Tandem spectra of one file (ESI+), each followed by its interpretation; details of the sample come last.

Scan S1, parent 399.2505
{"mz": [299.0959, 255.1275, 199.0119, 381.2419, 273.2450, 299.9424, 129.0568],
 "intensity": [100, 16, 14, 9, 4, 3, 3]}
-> Composition C18H40O7P+; not identified further. A better scan would help confirm this. Some main peaks are unassigned, so the spectrum may be mixed. RT = 4590 s

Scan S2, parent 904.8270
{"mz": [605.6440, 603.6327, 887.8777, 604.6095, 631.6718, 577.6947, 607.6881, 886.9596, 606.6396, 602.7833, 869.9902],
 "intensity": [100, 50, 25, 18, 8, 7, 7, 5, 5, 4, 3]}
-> Tentative composition C57H110NO6+. A better scan would help confirm this. RT = 4593 s

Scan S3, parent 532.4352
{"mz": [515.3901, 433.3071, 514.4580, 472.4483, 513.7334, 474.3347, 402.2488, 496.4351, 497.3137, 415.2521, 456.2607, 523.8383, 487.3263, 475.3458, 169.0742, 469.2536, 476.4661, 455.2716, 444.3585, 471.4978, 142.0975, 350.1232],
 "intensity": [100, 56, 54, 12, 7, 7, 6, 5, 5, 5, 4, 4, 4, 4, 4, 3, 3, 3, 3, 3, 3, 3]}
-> Tentative composition C33H58NO4+. A better scan would help confirm this. Some main peaks are unassigned, so the spectrum may be mixed. RT = 4597 s

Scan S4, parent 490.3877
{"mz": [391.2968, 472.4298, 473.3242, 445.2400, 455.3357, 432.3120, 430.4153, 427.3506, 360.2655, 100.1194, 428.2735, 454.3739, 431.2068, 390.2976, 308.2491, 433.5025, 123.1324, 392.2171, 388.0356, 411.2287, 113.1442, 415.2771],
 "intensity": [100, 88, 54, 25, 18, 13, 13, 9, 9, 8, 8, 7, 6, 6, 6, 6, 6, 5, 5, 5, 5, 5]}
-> Tentative composition C30H52NO4+. RT = 4598 s

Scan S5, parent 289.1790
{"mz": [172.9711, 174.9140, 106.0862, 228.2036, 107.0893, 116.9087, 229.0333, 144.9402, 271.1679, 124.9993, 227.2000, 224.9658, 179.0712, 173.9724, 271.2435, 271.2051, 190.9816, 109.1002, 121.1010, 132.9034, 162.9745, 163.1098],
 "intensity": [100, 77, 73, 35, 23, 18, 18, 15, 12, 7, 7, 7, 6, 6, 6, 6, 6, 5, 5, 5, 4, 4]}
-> Precursor loses H2O to 271.1679. Tentative composition C18H25O3+. This spectrum alone may not be enough to confirm it. Some main peaks are unassigned, so the spectrum may be mixed. RT = 4601 s

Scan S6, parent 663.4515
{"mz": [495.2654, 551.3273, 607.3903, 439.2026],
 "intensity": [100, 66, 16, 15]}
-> Precursor loses C4H8 to 607.3903. [M+H]+ of C42H63O4P, probably Tris(2,4-di-tert-butylphenyl)phosphate, CC(C)(C)c1ccc(OP(=O)(Oc2ccc(C(C)(C)C)cc2C(C)(C)C)Oc2ccc(C(C)(C)C)cc2C(C)(C)C)c(C(C)(C)C)c1. Likely class: Organic phosphoric acids and derivatives. RT = 4602 s.
Ranked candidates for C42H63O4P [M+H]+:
  Tris(2,4-di-tert-butylphenyl)phosphate, CC(C)(C)c1ccc(OP(=O)(Oc2ccc(C(C)(C)C)cc2C(C)(C)C)Oc2ccc(C(C)(C)C)cc2C(C)(C)C)c(C(C)(C)C)c1 (0.80)
  tris(3,5-ditert-butylphenyl) phosphate, CC(C)(C)c1cc(OP(=O)(Oc2cc(C(C)(C)C)cc(C(C)(C)C)c2)Oc2cc(C(C)(C)C)cc(C(C)(C)C)c2)cc(C(C)(C)C)c1 (0.04)
  other (0.16)

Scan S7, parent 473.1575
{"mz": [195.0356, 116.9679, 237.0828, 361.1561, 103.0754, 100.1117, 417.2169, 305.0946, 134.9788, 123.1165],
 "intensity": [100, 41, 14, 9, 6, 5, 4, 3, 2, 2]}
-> Fragments with one fitting formula: 103.0754 C5H11O2+, 100.1117 C6H14N+. Formula: undetermined. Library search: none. RT = 4613 s

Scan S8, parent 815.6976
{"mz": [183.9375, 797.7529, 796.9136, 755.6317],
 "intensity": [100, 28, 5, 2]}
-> Tentative composition C47H96N2O6P+. Some main peaks are unassigned, so the spectrum may be mixed. RT = 4615 s

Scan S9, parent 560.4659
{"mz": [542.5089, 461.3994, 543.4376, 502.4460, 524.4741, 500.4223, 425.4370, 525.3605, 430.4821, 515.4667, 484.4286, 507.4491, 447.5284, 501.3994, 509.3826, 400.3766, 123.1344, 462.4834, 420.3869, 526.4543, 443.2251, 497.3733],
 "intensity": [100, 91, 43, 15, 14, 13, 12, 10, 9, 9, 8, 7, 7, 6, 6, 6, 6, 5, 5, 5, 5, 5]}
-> Tentative composition C35H62NO4+. RT = 4617 s

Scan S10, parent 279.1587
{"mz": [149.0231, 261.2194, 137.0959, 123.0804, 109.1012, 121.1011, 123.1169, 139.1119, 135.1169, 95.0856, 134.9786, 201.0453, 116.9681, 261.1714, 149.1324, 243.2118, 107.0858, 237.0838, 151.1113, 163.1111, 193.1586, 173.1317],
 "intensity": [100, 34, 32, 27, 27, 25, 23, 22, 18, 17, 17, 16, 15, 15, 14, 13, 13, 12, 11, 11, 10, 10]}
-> Precursor loses C3H2O3 to 193.1586. Ion C16H23O4+, likely [M+H]+ of C16H22O4; structure open. RT = 4617 s.
Ranked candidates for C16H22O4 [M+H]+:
  Dibutyl phthalate, CCCCOC(=O)c1ccccc1C(=O)OCCCC (0.26)
  MEHP, CCCCC(CC)COC(=O)c1ccccc1C(=O)O (0.09)
  Diisobutyl phthalate, CC(C)COC(=O)c1ccccc1C(=O)OCC(C)C (0.08)
  Octyl hydrogen phthalate, CCCCCCCCOC(=O)c1ccccc1C(=O)O (0.04)
  other (0.53)

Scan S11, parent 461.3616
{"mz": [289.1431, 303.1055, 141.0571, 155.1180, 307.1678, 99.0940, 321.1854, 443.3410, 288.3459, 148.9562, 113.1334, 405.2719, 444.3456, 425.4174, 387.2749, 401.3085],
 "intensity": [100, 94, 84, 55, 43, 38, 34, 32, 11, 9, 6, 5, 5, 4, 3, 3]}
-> Composition C29H49O4+; not identified further. A better scan would help confirm this. Some main peaks are unassigned, so the spectrum may be mixed. RT = 4625 s

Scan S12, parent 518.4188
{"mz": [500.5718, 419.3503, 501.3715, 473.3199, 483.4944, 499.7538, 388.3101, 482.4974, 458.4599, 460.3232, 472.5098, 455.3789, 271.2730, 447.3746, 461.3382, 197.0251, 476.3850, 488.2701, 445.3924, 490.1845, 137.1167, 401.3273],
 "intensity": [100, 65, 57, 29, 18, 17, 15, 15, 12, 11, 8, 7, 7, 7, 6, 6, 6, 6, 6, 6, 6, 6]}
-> Tentative composition C32H56NO4+. A better scan would help confirm this. RT = 4638 s

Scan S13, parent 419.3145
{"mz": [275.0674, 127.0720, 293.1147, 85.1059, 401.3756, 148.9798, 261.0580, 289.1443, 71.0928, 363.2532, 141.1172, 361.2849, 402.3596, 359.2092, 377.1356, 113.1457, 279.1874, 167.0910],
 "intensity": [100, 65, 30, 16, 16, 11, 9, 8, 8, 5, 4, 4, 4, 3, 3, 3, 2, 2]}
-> Composition C26H43O4+; not identified further. A better scan would help confirm this. Some main peaks are unassigned, so the spectrum may be mixed. RT = 4641 s

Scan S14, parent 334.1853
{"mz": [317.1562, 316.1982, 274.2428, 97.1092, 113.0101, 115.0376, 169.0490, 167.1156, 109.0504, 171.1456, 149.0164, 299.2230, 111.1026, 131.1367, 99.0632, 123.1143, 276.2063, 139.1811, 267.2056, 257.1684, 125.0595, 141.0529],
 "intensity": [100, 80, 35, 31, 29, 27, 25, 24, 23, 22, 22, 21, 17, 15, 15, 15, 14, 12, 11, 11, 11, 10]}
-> Fragments with one fitting formula: 125.0595 C7H9O2+. Formula: undetermined. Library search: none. RT = 4643 s

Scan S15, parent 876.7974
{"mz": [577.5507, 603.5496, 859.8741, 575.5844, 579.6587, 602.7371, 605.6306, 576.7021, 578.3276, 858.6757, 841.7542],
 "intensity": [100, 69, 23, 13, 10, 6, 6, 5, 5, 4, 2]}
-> Composition C55H106NO6+; not identified further. A better scan would help confirm this. RT = 4644 s

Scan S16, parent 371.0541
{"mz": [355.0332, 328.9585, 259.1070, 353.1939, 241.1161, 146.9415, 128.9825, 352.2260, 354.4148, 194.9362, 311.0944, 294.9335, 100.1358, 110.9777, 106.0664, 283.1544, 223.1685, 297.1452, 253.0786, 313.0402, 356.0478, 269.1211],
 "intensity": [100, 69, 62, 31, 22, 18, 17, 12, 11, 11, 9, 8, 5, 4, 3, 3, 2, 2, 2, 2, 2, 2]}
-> Likely metal adduct ion. A better scan would help confirm this. RT = 4648 s

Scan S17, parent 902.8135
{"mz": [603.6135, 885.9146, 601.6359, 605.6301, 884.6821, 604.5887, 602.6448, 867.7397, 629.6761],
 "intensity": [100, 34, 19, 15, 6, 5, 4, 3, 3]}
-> Composition C57H108NO6+; not identified further. A better scan would help confirm this. RT = 4649 s

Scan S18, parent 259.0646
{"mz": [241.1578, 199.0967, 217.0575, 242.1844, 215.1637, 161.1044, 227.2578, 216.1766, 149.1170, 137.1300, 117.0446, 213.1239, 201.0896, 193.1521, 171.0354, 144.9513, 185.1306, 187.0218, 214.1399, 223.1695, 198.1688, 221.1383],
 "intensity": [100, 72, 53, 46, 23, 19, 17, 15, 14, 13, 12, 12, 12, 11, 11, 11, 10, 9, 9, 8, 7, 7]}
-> Fragments with one fitting formula: 117.0446 C7H5N2+. Formula: undetermined. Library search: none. RT = 4657 s

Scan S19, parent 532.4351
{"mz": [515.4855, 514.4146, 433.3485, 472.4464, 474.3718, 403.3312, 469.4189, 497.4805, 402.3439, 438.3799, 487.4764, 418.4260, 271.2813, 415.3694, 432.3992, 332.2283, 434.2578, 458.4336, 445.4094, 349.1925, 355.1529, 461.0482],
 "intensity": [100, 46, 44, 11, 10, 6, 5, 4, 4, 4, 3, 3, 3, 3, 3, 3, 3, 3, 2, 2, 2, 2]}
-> Tentative composition C33H58NO4+. RT = 4667 s

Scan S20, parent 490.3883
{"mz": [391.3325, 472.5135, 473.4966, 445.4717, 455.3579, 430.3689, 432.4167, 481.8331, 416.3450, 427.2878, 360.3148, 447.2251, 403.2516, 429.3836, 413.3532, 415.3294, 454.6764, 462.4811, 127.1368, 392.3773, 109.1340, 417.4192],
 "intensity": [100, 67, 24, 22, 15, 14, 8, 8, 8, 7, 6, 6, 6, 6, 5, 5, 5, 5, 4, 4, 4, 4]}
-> Precursor loses C2H4O2 to 430.3689. Tentative composition C30H52NO4+. RT = 4668 s

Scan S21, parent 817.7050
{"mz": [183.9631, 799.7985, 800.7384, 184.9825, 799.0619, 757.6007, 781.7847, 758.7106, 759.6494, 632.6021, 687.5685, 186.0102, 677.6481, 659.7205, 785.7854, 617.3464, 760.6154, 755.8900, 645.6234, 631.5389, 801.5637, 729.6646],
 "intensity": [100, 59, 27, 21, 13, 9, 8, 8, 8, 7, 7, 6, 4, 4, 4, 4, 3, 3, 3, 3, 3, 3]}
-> Tentative composition C47H96N2O6P+. The selected precursor is its M+2 isotope peak. RT = 4679 s

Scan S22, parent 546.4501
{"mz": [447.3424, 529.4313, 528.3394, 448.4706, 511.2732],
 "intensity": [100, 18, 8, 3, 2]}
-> Tentative composition C34H60NO4+. A better scan would help confirm this. RT = 4681 s

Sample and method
Organism or sample type: Mus musculus
Mass spectrometer: LTQ Orbitrap Velos Pro
Preparation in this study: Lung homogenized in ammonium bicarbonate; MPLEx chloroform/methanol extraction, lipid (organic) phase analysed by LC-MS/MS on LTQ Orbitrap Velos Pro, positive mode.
This injection: material: lung; method: lipidomics LC-MS/MS positive mode, LTQ Orbitrap Velos Pro; time: 1 days
Project: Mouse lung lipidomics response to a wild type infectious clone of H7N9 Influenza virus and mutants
